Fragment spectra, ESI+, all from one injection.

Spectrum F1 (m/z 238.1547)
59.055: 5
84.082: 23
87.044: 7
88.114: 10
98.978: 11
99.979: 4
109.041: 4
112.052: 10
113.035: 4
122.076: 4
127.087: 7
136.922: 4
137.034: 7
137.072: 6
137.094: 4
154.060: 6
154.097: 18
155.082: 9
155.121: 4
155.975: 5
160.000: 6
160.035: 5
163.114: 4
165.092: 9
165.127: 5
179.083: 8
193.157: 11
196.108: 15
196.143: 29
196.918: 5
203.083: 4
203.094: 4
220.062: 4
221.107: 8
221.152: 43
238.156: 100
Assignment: Mass differences fit C2H2O to 196.143, C3H6 to 196.108. Small ions: 87.044 C4H7O2+. Observed at 18.8 min.

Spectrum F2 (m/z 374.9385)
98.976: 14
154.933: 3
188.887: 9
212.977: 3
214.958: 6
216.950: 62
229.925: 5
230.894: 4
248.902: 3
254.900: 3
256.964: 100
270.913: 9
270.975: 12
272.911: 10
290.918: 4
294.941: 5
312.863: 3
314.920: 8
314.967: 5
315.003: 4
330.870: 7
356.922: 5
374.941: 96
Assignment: Likely inorganic or metal-containing ion. (p = 0.80). Observed at 18.5 min.

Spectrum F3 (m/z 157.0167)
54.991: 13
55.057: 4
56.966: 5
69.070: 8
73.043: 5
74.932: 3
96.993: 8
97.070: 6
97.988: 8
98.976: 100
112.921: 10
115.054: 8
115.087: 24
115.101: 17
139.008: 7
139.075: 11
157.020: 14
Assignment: Likely inorganic or metal-containing ion. A better scan would help confirm this. (p = 0.76). Observed at 18.6 min.

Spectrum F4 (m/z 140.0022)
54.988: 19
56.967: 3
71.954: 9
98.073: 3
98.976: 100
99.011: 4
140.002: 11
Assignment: Likely inorganic or metal-containing ion. (p = 0.80). Observed at 18.6 min.

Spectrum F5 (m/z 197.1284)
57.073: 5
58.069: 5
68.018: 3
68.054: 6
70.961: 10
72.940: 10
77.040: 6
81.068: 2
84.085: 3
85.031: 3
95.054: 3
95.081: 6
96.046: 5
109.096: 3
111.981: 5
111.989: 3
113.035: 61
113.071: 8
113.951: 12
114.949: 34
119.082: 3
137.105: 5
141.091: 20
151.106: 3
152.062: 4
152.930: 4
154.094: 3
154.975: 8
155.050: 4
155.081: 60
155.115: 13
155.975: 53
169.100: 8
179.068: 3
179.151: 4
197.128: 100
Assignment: Tentative composition C10H17N2O2+. A better scan would help confirm this. Observed at 18.8 min.

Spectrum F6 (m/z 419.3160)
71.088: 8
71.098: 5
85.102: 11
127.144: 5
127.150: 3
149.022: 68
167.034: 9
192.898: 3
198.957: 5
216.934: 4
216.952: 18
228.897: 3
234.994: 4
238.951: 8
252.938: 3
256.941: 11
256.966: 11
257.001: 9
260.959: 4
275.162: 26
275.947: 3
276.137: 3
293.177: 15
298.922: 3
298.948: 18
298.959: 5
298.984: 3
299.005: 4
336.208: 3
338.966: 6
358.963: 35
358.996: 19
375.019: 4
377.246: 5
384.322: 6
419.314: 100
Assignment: Composition C26H43O4+; not identified further. Much of the strong signal is not assigned to this ion. Observed at 18.5 min.

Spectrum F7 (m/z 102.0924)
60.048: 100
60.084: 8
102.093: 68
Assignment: Tentative composition C5H12NO+. Much of the strong signal is not assigned to this ion. Observed at 18.7 min.

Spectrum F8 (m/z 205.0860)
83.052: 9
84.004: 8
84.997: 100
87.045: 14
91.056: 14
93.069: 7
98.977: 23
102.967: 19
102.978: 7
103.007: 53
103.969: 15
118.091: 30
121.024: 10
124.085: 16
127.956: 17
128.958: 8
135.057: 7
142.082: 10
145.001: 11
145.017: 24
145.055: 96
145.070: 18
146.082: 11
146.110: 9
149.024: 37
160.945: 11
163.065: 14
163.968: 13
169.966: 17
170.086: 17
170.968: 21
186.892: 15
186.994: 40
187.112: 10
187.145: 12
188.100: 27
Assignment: Reads as calcium adduct ion (CaC6H17N2O3+). A better scan would help confirm this. (p = 0.72). Observed at 18.6 min.

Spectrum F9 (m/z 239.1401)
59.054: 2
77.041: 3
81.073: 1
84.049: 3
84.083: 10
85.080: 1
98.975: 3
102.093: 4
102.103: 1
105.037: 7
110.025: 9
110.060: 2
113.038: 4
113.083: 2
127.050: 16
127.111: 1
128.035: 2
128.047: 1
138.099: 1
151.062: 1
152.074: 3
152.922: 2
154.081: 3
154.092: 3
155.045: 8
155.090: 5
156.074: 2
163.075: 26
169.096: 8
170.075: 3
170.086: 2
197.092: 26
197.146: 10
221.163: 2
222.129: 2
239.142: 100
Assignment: Mass differences fit C3H6 to 197.092. Small ions: 128.035 C5H6NO3+, 110.025 C5H4NO2+. Tentative formulas, best first: C12H19N2O3+ (48% of fragment height). Observed at 18.6 min.

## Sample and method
Organism listed for the study: Homo sapiens
Study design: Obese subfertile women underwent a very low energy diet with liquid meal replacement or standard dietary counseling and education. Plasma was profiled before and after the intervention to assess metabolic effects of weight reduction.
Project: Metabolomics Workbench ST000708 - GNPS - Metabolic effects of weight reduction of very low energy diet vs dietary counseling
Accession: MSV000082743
